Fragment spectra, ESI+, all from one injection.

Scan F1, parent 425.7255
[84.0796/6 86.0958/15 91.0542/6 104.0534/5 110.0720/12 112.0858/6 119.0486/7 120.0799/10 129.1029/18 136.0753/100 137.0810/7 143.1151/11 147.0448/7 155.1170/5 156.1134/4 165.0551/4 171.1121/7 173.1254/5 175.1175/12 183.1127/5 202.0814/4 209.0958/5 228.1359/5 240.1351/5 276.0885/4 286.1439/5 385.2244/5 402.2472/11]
Fragments with one fitting formula: 136.0753 C8H10NO+, 120.0799 C8H10N+, 91.0542 C7H7+, 86.0958 C5H12N+. Possible markers: 136.0753 (tyrosine immonium). Formula: undetermined. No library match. It comes off at 3.0 min.

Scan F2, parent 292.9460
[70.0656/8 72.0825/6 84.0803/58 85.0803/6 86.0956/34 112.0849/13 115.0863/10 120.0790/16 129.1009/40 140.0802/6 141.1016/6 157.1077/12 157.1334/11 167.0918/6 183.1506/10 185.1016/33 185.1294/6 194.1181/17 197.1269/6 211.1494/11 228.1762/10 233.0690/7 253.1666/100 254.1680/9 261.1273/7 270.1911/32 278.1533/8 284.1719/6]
Fragments with one fitting formula: 86.0956 C5H12N+, 84.0803 C5H10N+. Possible markers: 86.0956 (leucine or isoleucine immonium), 84.0803 (lysine or pipecolate immonium). Formula: undetermined. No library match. It comes off at 3.3 min.

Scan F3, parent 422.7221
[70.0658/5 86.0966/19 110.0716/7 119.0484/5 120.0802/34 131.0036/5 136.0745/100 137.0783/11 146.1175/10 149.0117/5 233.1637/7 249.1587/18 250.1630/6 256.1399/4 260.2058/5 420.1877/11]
Fragments with one fitting formula: 146.1175 C7H16NO2+, 120.0802 C8H10N+, 86.0966 C5H12N+. Possible markers: 120.0802 (phenylalanine immonium), 86.0966 (leucine or isoleucine immonium). Formula: undetermined. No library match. It comes off at 3.9 min.

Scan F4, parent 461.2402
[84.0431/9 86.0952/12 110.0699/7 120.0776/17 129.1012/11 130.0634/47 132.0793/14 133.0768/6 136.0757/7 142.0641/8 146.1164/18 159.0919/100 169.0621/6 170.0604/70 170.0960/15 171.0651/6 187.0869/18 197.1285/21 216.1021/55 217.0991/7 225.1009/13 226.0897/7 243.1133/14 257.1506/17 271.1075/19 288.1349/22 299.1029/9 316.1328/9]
Fragments with one fitting formula: 170.0960 C12H12N+, 159.0919 C10H11N2+, 136.0757 C8H10NO+. Possible markers: 159.0919 (tryptophan immonium). Formula: undetermined. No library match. It comes off at 4.0 min.

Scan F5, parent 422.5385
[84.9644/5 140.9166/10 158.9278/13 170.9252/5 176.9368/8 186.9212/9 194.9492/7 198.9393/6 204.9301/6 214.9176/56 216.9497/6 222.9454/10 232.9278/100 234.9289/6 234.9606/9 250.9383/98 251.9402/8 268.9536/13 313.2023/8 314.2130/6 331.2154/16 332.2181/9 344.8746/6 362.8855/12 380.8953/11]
Likely inorganic or metal-containing ion. It comes off at 0.2 min.

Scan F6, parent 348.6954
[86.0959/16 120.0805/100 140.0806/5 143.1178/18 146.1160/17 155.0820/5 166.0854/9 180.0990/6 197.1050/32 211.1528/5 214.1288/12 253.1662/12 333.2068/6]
Fragments with one fitting formula: 143.1178 C7H15N2O+, 120.0805 C8H10N+, 86.0959 C5H12N+. Possible markers: 120.0805 (phenylalanine immonium), 86.0959 (leucine or isoleucine immonium). Formula: undetermined. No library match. It comes off at 3.7 min.

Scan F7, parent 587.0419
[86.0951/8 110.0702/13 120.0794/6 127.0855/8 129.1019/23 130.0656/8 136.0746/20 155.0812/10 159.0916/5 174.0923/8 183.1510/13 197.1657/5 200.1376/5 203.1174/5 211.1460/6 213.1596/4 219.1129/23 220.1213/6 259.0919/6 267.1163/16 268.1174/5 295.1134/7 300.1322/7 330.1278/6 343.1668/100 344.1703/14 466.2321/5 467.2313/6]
Fragments with one fitting formula: 155.0812 C7H11N2O2+, 129.1019 C6H13N2O+. Formula: undetermined. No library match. It comes off at 4.1 min.

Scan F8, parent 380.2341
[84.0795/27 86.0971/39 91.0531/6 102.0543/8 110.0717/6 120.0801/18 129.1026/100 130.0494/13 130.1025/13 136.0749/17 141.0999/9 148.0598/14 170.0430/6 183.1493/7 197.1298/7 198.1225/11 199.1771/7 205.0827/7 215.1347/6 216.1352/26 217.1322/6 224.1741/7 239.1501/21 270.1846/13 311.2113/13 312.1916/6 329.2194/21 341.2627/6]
Fragments with one fitting formula: 130.0494 C5H8NO3+, 120.0801 C8H10N+, 102.0543 C4H8NO2+. Possible markers: 120.0801 (phenylalanine immonium). Formula: undetermined. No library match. It comes off at 3.0 min.

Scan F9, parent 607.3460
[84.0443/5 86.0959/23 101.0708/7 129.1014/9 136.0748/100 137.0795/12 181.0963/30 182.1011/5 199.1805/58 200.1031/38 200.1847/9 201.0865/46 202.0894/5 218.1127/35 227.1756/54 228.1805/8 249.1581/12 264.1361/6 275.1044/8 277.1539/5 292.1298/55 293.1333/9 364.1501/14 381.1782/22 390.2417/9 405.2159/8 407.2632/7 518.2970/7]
Ion C29H47N6O8+, likely [M+H]+ of C29H46N6O8; structure open. It comes off at 3.0 min.
Fragment ions: 518.2970 C26H40N5O6+ loss of C3H7NO2; 390.2417 C26H32NO2+; 381.1782 C19H27NO7+•; 364.1501 C17H22N3O6+; 292.1298 C16H20O5+•; 277.1539 C15H21N2O3+; 249.1581 C12H19N5O+•; 227.1756 C12H23N2O2+; 218.1127 C8H16N3O4+; 201.0865 C8H13N2O4+; 200.1031 C8H14N3O3+; 199.1805 C11H23N2O+; 181.0963 C9H13N2O2+; 136.0748 C8H10NO+; 129.1014 C6H13N2O+; 101.0708 C4H9N2O+; 86.0959 C5H12N+; 84.0443 C4H6NO+
Chance of each structure for C29H46N6O8 [M+H]+: CCC(C)C(NC(=O)C(N)CC(C)C)C(=O)NC(Cc1ccc(O)cc1)C(=O)NC(CCC(N)=O)C(=O)NC(C)C(=O)O (in silico), p=12%; CC(C)CC(N)C(=O)NC(CC(C)C)C(=O)NC(CCC(N)=O)C(=O)NC(C)C(=O)NC(Cc1ccc(O)cc1)C(=O)O, p=8%; something else, p=80%

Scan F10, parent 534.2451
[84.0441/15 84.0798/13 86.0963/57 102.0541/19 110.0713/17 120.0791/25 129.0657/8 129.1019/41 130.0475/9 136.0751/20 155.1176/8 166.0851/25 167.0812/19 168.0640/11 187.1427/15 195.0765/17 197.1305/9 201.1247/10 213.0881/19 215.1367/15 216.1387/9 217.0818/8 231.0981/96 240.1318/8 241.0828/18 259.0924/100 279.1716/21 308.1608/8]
Fragments with one fitting formula: 167.0812 C8H11N2O2+, 155.1176 C8H15N2O+, 136.0751 C8H10NO+, 129.1019 C6H13N2O+, 129.0657 C5H9N2O2+, 110.0713 C5H8N3+, 86.0963 C5H12N+, 84.0441 C4H6NO+. Possible markers: 136.0751 (tyrosine immonium), 110.0713 (histidine immonium), 86.0963 (leucine or isoleucine immonium). Formula: undetermined. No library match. It comes off at 3.3 min.

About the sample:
Sample origin: Mus musculus
Acquired on: impact
Preparation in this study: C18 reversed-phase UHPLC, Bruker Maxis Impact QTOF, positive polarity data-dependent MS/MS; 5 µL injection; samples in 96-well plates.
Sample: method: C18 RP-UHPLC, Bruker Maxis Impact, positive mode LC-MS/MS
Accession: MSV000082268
